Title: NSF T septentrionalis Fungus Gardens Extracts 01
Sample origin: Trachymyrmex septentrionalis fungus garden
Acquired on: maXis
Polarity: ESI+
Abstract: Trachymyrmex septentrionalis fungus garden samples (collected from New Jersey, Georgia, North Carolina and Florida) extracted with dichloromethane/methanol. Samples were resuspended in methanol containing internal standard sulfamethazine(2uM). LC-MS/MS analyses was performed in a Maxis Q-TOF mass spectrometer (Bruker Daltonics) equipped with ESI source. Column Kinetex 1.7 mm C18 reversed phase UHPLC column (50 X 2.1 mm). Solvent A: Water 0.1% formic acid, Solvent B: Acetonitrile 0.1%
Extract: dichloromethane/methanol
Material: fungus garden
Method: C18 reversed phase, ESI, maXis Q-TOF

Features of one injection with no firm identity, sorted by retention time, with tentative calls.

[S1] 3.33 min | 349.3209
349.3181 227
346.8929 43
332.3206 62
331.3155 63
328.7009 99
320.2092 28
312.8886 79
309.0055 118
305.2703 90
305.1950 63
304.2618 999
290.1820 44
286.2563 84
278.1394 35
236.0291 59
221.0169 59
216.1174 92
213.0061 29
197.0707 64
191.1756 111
Tentative composition C22H41N2O+. (p = 0.63).
Fragment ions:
  349.3181 precursor
  304.2618 C20H34NO+ (C2H7N lost)

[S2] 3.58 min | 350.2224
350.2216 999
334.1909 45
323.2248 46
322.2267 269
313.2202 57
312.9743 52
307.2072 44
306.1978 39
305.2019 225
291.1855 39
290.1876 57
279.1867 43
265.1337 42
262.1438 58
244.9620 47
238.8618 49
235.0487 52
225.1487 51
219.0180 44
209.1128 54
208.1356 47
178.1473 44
Tentative composition C22H28N3O+.

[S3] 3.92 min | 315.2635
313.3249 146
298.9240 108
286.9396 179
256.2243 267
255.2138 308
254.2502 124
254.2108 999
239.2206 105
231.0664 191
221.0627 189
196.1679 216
Tentative composition C17H35N2O3+. Some main peaks are unassigned, so the spectrum may be mixed.

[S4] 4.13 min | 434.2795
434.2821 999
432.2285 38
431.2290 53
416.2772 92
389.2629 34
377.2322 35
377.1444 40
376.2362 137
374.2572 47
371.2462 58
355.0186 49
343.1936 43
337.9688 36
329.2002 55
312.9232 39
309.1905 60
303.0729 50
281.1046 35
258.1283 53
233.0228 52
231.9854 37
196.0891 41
Tentative composition C27H36N3O2+.

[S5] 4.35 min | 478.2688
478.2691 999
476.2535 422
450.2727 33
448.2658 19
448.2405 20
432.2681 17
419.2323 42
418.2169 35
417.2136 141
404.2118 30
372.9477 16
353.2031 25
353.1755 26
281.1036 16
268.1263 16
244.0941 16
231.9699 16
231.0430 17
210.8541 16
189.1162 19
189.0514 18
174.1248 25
Tentative composition C28H36N3O4+.

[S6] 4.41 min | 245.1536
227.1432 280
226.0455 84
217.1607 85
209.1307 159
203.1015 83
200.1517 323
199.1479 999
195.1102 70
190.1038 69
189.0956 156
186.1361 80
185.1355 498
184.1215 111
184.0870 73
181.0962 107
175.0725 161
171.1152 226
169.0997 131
Ion formula C16H21O2+; adduct and structure open.

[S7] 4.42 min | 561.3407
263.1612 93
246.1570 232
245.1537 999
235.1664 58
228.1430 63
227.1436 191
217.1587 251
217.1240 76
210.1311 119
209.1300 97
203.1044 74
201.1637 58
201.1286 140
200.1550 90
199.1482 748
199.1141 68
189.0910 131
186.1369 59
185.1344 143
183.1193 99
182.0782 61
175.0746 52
Ion formula C32H49O8+; adduct and structure open. This scan alone may not settle the call. (p = 0.94).
Fragment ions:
  245.1537 C16H21O2+
  227.1436 C16H19O+
  217.1587 C15H21O+
  201.1637 C15H21+
  199.1482 C15H19+
  189.0910 C12H13O2+
  175.0746 C11H11O2+

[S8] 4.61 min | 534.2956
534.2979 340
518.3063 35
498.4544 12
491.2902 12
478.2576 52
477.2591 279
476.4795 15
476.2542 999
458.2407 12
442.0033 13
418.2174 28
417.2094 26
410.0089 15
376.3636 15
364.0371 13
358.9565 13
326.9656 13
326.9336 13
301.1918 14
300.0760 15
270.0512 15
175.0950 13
Tentative composition C31H40N3O5+. (p = 0.50).
Fragment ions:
  534.2979 precursor
  476.2542 C28H34N3O4+ (C3H6O lost)

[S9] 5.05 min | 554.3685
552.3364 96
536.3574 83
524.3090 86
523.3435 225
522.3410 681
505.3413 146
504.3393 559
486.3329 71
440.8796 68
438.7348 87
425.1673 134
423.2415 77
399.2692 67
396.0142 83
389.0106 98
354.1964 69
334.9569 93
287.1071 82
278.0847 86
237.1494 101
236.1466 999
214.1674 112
Tentative composition C30H52NO8+. Some main peaks are unassigned, so the spectrum may be mixed.

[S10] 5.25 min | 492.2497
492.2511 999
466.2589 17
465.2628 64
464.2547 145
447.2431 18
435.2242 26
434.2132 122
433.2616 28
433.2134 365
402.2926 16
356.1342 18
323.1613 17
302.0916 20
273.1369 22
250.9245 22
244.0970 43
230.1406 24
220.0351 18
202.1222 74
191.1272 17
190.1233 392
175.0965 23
Likely formula C28H33N3O5 ([M+H]+, ion C28H34N3O5+). (p = 0.88).
Candidates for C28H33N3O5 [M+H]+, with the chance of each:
  7% Paraherquamide H, CC1CC(=O)N2CC34CC5(C(O)=Nc6c5ccc5c6OC=CC(C)(C)O5)C(C)(C)C3CC12C(=O)N4C
  6% Mangrovamide D, CC1CC23CC4C(CN2C1=O)(CC1(C(=O)Nc2c1ccc1c2C(=O)CC(C)(C)O1)C4(C)C)N(C)C3=O
  4% Paraherquamide D, CN1C(=O)C23CC4C1(CN2CCC31CO1)CC1(C(=O)Nc2c1ccc1c2OC=CC(C)(C)O1)C4(C)C
  83% other
Fragment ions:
  492.2511 precursor
  464.2547 C27H34N3O4+ (CO lost)
  433.2134 C26H29N2O4+ (C2H5NO lost)
  323.1613 C16H23N2O5+
  302.0916 C18H12N3O2+
  244.0970 C14H14NO3+
  220.0351 C9H6N3O4+
  202.1222 C13H16NO+
  190.1233 C12H16NO+
  175.0965 C8H15O4+

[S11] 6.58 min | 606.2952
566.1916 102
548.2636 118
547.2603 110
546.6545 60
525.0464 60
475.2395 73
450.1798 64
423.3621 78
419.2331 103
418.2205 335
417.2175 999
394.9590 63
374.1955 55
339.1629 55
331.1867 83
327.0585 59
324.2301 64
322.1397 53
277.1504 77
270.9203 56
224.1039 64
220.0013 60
Ranked ion formulas (unconfirmed): C28H50NO9P2+ (score 0.09, explains 80%).

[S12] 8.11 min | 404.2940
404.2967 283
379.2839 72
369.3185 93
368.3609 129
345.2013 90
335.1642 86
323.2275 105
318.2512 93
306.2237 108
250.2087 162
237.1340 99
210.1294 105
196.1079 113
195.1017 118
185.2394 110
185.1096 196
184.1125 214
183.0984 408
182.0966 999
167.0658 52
Tentative composition C28H38NO+.

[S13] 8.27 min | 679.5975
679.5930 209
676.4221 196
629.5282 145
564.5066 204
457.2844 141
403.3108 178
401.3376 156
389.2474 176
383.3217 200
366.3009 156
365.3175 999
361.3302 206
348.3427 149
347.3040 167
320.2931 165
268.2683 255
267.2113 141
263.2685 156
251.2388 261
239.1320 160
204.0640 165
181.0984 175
Tentative composition C41H79N2O5+.

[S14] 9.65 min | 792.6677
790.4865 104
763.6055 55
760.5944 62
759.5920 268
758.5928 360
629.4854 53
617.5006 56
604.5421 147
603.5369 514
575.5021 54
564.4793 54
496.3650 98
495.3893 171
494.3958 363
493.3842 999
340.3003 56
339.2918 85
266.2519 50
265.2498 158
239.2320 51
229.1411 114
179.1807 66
Tentative composition C48H90NO7+.

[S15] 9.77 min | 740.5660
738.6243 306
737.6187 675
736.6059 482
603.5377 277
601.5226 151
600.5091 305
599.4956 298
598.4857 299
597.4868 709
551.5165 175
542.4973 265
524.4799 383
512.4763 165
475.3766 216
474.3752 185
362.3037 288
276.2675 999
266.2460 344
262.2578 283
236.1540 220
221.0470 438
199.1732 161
Tentative composition C42H78NO9+. This scan alone may not settle the call.
